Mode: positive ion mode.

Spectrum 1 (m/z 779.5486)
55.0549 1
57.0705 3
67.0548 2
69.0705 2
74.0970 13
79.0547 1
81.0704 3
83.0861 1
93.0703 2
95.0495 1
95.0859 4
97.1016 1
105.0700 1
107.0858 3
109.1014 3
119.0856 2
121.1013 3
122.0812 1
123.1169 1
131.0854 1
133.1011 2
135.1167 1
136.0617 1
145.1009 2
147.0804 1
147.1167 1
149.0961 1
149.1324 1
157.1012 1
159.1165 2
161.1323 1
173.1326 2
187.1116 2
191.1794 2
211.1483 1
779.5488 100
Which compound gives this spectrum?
Small ions: 161.1323 C12H17+, 149.1324 C11H17+, 149.0961 C10H13O+, 136.0617 C5H6N5+, 122.0812 C4H12NO3+, 119.0856 C9H11+, 109.1014 C8H13+, 107.0858 C8H11+, 105.0700 C8H9+, 97.1016 C7H13+, 95.0859 C7H11+, 95.0495 C6H7O+, 93.0703 C7H9+, 83.0861 C6H11+, 81.0704 C6H9+, 79.0547 C6H7+, 74.0970 C4H12N+. No confident formula. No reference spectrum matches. Eluted at 10.3 min.

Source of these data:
Source given for the study: environmental samples
Acquired on: Q Exactive HF
Preparation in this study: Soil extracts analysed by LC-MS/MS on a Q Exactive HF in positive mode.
Material: forest soil
Setting: forest
Method: positive mode LC-MS/MS, Q Exactive HF
Study: Tuebingen Forest Soil Meta-Metabolome
